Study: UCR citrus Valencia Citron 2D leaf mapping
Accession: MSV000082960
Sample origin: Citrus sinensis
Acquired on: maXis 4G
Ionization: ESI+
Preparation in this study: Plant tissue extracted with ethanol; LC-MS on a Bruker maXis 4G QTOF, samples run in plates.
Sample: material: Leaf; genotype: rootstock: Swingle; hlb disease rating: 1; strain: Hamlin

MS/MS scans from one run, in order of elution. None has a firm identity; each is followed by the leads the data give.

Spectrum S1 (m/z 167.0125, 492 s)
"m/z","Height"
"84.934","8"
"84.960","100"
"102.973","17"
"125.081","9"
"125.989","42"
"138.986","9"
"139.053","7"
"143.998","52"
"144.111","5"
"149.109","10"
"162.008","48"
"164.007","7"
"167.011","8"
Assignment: Reads as inorganic or metal-containing ion.

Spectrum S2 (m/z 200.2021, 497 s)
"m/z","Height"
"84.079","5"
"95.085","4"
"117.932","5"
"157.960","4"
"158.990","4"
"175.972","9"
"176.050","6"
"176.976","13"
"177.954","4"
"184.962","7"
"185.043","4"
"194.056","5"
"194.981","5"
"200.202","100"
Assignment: Tentative composition C12H26NO+. A better scan would help confirm this.

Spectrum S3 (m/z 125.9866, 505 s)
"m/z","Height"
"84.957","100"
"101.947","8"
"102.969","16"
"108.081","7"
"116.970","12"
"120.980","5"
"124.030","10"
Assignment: Reads as calcium adduct ion (CaC3H4NO2+).

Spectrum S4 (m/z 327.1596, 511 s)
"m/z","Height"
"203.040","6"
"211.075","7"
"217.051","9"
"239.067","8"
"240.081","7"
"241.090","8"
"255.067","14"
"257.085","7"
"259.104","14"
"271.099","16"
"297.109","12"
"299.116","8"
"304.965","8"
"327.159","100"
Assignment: Tentative composition C20H23O4+.

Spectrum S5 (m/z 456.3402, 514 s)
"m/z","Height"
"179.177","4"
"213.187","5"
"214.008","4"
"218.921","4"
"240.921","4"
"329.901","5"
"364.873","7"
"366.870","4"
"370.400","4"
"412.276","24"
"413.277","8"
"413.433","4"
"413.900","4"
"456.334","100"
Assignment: Tentative composition C31H42N3+. A better scan would help confirm this.

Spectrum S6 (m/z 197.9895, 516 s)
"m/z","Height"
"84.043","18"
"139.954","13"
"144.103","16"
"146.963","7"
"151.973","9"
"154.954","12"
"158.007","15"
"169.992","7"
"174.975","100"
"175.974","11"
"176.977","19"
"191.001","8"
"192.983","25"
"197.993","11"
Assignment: Reads as inorganic or metal-containing ion. A better scan would help confirm this.

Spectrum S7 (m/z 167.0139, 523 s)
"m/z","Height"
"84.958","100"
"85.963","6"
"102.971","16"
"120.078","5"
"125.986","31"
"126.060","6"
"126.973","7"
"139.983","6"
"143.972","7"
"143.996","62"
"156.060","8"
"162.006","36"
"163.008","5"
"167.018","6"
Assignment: Reads as manganese adduct ion (MnC6H10NO+).

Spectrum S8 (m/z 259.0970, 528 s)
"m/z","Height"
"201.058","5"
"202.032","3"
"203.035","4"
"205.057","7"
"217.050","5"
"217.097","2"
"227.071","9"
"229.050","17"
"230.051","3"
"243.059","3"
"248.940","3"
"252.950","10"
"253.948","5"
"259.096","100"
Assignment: [M+H]+ of C15H14O4; a weak lead is Xanthoxyletin, COc1c2c(cc3oc(=O)ccc13)OC(C)(C)C=C2 or something close to it.

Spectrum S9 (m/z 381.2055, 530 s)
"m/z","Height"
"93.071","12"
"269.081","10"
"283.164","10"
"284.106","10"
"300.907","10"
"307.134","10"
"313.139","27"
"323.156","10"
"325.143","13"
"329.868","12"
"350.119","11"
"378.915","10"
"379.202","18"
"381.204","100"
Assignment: Tentative composition C24H29O4+. A better scan would help confirm this.

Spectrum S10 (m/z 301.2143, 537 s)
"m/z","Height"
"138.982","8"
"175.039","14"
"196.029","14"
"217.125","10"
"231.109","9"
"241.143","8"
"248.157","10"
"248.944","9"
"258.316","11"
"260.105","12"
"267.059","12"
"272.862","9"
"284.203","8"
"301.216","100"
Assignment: Tentative composition C18H30NaO2+. This ion alone may not settle the call.

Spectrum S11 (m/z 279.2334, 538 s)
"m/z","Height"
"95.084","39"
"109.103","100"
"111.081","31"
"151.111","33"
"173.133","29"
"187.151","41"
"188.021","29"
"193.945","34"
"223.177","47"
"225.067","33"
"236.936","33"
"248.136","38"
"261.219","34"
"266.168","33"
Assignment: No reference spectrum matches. No confident formula.

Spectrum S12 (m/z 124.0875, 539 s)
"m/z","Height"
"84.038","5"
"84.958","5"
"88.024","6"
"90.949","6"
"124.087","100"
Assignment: Tentative composition C6H10N3+. A better scan would help confirm this.

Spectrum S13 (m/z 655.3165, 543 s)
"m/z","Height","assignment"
"452.232","13","C29H30N3O2+"
"559.283","12",""
"561.285","15",""
"562.284","14",""
"563.258","14","C35H35N2O5+ loss of C2H8N2O2"
"564.268","23","C31H38N3O7+ loss of C6H5N"
"565.285","12","C34H37N4O4+ loss of C3H6O3"
"578.293","13",""
"605.281","16",""
"619.277","15",""
"637.302","100","C37H41N4O6+ loss of H2O"
"638.304","44",""
"638.521","13",""
"655.312","18","C37H43N4O7+ precursor"
Assignment: Tentative composition C37H43N4O7+. A better scan would help confirm this.

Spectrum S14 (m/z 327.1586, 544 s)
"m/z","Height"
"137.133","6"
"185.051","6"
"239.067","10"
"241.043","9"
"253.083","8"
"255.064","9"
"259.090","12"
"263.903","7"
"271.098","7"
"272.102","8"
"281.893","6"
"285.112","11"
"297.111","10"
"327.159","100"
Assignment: Likely formula C20H22O4 ([M+H]+, ion C20H23O4+).

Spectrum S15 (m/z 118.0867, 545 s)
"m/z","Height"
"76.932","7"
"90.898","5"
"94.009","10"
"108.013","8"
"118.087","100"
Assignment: Tentative composition C5H12NO2+.

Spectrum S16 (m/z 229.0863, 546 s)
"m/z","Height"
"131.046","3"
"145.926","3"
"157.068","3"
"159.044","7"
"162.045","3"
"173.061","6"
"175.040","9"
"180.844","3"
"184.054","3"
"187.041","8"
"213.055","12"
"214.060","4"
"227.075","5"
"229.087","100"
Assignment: Ion formula C14H13O3+; adduct and structure open.

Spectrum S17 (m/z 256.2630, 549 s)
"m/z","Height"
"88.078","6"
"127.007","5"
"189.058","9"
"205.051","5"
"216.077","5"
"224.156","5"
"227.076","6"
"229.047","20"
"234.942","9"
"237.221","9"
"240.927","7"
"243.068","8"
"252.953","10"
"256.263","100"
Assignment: Tentative composition C16H34NO+. A better scan would help confirm this.

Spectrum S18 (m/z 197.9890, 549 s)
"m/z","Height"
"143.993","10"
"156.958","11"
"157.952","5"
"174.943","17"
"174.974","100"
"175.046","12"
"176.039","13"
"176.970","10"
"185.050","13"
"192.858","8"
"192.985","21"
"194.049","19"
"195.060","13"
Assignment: Reads as inorganic or metal-containing ion. A better scan would help confirm this.

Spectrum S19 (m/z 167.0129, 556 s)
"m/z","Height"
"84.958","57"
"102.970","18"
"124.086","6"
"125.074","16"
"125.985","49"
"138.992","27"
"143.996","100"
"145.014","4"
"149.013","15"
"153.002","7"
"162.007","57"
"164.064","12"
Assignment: Reads as calcium adduct ion (CaC5H7N2O2+). A better scan would help confirm this.

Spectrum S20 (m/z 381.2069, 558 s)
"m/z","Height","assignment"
"163.049","4",""
"205.086","6","C12H13O3+ loss of C12H16O"
"215.037","8",""
"216.033","4",""
"228.070","5",""
"253.853","5",""
"257.080","26","C15H13O4+ loss of C9H16"
"271.095","9","C16H15O4+ loss of C8H14"
"313.098","7",""
"313.144","100","C19H21O4+ loss of C5H8"
"313.374","5",""
"314.148","12",""
"335.978","5",""
"381.202","12","C24H29O4+ precursor"
Assignment: Likely formula C24H28O4 ([M+H]+, ion C24H29O4+). A better scan would help confirm this.
Chance of each structure for C24H28O4 [M+H]+: Ponfolin, C=CC(C)(C)Oc1c2c(c(C(C)(C)C=C)c3oc(=O)ccc13)OC(C)(C)C=C2 39%; Clausarin, C=CC(C)(C)c1cc2c(O)c3c(c(C(C)(C)C=C)c2oc1=O)OC(C)(C)C=C3 5%; other 56%

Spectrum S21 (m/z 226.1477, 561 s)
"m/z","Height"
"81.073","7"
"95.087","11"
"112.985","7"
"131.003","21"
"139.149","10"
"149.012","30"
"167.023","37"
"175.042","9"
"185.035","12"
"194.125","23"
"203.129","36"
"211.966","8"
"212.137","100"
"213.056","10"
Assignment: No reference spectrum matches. No confident formula.

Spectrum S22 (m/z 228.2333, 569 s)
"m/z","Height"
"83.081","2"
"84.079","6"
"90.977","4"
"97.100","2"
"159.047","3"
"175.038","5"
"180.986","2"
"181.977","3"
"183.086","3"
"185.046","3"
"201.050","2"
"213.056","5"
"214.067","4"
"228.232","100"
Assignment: Tentative composition C14H30NO+. A better scan would help confirm this.

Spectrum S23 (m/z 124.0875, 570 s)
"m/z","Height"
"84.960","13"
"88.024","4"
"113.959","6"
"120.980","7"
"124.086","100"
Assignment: Tentative composition C6H10N3+. A better scan would help confirm this.

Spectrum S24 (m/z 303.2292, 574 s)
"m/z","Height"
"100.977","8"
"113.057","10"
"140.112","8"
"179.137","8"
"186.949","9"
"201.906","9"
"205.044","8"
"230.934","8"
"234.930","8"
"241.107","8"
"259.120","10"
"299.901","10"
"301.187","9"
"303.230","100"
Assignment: Ion formula C18H32NaO2+; adduct and structure open. This ion alone may not settle the call.

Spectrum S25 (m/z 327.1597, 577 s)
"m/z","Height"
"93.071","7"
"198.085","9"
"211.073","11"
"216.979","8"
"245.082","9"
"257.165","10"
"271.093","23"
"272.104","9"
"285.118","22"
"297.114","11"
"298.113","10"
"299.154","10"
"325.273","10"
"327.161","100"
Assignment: Tentative composition C20H23O4+.

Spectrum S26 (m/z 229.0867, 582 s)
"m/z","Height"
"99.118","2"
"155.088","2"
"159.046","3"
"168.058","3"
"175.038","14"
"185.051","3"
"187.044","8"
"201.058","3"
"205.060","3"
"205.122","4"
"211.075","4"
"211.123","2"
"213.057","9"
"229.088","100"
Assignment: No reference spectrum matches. No confident formula. Neutral losses: H2O to 211.075.

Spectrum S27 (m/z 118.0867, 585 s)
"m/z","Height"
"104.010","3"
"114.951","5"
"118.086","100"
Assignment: Ion formula C5H12NO2+; adduct and structure open. A better scan would help confirm this.

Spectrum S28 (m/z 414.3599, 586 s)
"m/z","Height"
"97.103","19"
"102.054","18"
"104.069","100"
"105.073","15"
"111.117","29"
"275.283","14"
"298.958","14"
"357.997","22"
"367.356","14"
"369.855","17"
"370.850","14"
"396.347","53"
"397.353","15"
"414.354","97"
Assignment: Tentative composition C24H48NO4+.

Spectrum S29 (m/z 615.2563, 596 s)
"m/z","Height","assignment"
"503.830","7",""
"510.209","9",""
"524.158","7",""
"524.220","14",""
"532.231","6",""
"539.244","100",""
"540.241","33",""
"541.238","8",""
"572.215","10","C33H31N3NaO5+ loss of C2H5N"
"583.241","9",""
"593.285","9",""
"603.523","7",""
"613.420","10",""
"615.263","59","C35H36N4NaO5+ precursor"
Assignment: Tentative composition C35H36N4NaO5+. This ion alone may not settle the call.
